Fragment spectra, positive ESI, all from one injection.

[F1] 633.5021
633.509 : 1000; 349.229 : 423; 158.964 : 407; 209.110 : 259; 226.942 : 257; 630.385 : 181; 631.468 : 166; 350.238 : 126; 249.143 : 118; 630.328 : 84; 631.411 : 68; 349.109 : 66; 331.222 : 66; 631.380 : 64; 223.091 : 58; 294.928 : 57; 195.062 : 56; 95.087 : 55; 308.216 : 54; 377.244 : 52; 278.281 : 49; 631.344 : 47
Best ion formula, uncertain: C37H70NaO6+. A better scan would help confirm this. Much of the strong signal is not assigned to this ion. tR 9.3 min.

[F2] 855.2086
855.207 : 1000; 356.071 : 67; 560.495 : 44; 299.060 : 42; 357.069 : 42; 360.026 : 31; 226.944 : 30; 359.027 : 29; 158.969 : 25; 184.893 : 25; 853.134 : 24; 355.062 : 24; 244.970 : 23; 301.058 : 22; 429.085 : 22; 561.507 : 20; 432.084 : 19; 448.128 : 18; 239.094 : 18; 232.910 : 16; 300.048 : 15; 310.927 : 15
Best ion formula, uncertain: C42H40NaO18+. (p = 0.52). tR 9.3 min.
Peak formulas, by exact mass: 855.207: C42H40NaO18+ (precursor); 301.058: C12H13O9+

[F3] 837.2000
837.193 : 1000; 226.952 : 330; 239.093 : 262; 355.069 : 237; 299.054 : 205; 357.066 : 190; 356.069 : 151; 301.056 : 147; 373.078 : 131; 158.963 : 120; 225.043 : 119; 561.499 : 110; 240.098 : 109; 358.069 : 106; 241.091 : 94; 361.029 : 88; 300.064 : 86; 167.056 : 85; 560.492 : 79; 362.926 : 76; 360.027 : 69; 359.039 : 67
Best ion formula, uncertain: C42H38NaO17+. Another ion of the same compound would help confirm this. (p = 0.50). tR 9.4 min.
Peak formulas, by exact mass: 837.193: C42H38NaO17+ (precursor); 241.091: C8H17O8+; 239.093: C12H15O5+; 167.056: C5H11O6+

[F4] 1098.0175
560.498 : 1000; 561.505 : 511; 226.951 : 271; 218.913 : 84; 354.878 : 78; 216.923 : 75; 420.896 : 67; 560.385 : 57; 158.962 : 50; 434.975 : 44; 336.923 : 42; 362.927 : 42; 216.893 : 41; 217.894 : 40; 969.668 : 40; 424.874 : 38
The ion is C68H134N2NaO6+. Another ion of the same compound would help confirm this. Much of the strong signal is not assigned to this ion. tR 9.5 min.

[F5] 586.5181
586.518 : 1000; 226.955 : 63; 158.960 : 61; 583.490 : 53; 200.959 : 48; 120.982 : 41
The ion is C36H69NNaO3+. Another ion of the same compound would help confirm this. tR 9.5 min.

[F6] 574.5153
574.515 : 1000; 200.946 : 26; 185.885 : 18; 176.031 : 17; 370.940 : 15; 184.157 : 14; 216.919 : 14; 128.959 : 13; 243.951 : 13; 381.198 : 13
The ion is C35H69NNaO3+. Another ion of the same compound would help confirm this. tR 9.6 min.

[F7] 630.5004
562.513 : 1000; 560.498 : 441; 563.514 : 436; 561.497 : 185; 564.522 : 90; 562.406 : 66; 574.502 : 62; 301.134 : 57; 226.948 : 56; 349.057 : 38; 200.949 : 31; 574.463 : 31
Reads as inorganic or metal-containing ion. (p = 0.80). tR 9.6 min.

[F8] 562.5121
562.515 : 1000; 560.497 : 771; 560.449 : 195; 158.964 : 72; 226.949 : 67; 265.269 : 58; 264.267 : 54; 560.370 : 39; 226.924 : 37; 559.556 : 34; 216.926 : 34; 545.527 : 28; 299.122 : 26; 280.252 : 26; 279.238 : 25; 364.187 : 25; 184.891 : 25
Best ion formula, uncertain: C36H68NO3+. A better scan would help confirm this. tR 9.6 min.

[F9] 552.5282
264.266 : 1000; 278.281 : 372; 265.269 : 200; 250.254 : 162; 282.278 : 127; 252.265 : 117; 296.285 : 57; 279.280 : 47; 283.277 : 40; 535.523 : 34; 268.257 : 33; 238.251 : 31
Ion C35H70NO3+, likely [M+H]+ of C35H69NO3; structure open. Likely class: Sphingolipids. A better scan would help confirm this. (p = 0.88). tR 9.6 min.
Peak formulas, by exact mass: 282.278: C18H36NO+; 278.281: C19H36N+; 264.266: C18H34N+; 250.254: C17H32N+

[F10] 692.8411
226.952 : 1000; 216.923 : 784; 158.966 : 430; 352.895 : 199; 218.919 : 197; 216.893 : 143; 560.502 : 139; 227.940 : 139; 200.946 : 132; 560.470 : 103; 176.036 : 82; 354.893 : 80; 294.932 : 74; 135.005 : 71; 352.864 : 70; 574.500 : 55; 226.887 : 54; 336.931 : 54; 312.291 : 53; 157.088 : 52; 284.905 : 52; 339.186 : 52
Reads as inorganic or metal-containing ion. (p = 0.80). tR 9.7 min.

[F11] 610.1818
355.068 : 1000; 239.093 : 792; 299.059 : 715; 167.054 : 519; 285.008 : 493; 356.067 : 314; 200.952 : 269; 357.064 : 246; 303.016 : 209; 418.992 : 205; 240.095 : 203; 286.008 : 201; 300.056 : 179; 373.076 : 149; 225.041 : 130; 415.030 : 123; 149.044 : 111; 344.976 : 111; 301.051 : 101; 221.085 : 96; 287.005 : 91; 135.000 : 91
Reads as siloxane background ion. (p = 0.95). tR 9.8 min.

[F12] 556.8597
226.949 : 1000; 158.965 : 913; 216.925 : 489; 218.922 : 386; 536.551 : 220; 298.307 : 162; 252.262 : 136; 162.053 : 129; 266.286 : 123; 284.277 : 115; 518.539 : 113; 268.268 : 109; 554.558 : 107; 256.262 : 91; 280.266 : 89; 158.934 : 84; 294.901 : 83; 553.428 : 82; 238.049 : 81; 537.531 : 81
Reads as inorganic or metal-containing ion. (p = 0.80). tR 9.8 min.

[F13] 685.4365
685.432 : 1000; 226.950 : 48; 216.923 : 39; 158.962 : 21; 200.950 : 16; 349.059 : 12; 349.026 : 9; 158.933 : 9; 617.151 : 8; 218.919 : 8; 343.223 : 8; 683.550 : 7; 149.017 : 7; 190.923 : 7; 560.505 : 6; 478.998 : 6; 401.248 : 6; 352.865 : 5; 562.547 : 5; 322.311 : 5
Best ion formula, uncertain: C42H63NaO4P+. Another ion of the same compound would help confirm this. tR 9.8 min.

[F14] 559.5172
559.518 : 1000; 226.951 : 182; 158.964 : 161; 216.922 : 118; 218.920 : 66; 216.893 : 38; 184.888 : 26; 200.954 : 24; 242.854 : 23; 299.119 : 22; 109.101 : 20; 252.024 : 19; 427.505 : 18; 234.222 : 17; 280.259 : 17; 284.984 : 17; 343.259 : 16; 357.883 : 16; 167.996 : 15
Reads as inorganic or metal-containing ion. (p = 0.80). tR 9.8 min.

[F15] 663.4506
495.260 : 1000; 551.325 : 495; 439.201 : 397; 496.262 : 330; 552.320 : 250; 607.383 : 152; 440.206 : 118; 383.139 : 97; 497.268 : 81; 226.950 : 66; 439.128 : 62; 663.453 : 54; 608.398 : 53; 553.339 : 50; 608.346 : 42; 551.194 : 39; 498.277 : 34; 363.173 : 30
[M+H]+ of C42H63O4P; a weak lead is Tris(2,4-di-tert-butylphenyl)phosphate, CC(C)(C)c1ccc(OP(=O)(Oc2ccc(C(C)(C)C)cc2C(C)(C)C)Oc2ccc(C(C)(C)C)cc2C(C)(C)C)c(C(C)(C)C)c1 or something close to it. A better scan would help confirm this. (p = 0.56). tR 9.9 min.
Peak formulas, by exact mass: 663.453: C42H64O4P+ (precursor); 553.339: C34H50O4P+; 551.325: C34H48O4P+; 495.260: C30H40O4P+; 439.201: C26H32O4P+; 383.139: C22H24O4P+
Ranked candidates for C42H63O4P [M+H]+: Tris(2,4-di-tert-butylphenyl)phosphate, CC(C)(C)c1ccc(OP(=O)(Oc2ccc(C(C)(C)C)cc2C(C)(C)C)Oc2ccc(C(C)(C)C)cc2C(C)(C)C)c(C(C)(C)C)c1, p=42%; tris(2,5-ditert-butylphenyl) phosphate, CC(C)(C)c1ccc(C(C)(C)C)c(OP(=O)(Oc2cc(C(C)(C)C)ccc2C(C)(C)C)Oc2cc(C(C)(C)C)ccc2C(C)(C)C)c1, p=4%; something else, p=54%

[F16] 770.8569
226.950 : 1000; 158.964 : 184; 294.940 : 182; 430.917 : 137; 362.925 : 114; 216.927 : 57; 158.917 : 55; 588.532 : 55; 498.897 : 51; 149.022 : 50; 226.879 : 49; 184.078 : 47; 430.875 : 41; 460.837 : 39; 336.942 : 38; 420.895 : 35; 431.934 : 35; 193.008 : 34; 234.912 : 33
Likely salt cluster ion: C11H7O18F6Na10+. (p = 0.90). tR 10.0 min.

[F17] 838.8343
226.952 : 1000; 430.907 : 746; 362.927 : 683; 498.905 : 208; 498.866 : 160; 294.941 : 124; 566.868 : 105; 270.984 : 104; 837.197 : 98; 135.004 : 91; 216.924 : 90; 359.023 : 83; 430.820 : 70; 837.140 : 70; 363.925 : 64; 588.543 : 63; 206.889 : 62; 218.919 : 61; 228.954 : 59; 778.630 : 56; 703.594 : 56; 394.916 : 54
Likely salt cluster ion: C12H8O20F6Na11+. A better scan would help confirm this. (p = 0.88). tR 10.0 min.

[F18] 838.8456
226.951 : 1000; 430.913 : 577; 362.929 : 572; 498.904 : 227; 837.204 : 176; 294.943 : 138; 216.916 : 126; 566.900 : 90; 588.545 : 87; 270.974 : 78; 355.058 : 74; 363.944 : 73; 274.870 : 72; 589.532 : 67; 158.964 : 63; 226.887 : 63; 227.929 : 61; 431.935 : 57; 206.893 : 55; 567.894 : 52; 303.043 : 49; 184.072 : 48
Likely salt cluster ion: C12H8O20F6Na11+. (p = 0.89). tR 10.1 min.

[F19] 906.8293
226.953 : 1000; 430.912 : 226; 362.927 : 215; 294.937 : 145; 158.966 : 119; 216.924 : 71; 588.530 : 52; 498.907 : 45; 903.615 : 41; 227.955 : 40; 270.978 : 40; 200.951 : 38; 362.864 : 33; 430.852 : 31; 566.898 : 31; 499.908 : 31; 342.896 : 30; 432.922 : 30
Likely salt cluster ion: C13H13O26Na14+. (p = 0.90). tR 10.1 min.

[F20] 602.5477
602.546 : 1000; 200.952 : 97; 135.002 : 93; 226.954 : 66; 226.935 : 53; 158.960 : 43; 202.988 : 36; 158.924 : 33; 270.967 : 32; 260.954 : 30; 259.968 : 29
The ion is C37H73NNaO3+. Another ion of the same compound would help confirm this. tR 10.2 min.

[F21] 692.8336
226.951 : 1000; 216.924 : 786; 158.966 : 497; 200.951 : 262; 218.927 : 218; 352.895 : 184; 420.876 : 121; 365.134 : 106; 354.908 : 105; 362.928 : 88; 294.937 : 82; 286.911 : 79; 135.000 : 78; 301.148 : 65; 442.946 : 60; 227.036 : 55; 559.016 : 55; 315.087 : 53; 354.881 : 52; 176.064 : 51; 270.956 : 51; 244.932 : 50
Reads as inorganic or metal-containing ion. (p = 0.80). tR 10.2 min.

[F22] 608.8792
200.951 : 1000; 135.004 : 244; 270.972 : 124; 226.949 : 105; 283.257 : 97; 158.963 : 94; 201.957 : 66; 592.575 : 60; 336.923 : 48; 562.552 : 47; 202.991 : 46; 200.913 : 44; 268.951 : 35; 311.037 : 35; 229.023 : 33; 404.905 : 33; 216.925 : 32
Reads as inorganic or metal-containing ion. (p = 0.80). tR 10.3 min.

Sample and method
Source given for the study: animalia
MS platform: maXis
Preparation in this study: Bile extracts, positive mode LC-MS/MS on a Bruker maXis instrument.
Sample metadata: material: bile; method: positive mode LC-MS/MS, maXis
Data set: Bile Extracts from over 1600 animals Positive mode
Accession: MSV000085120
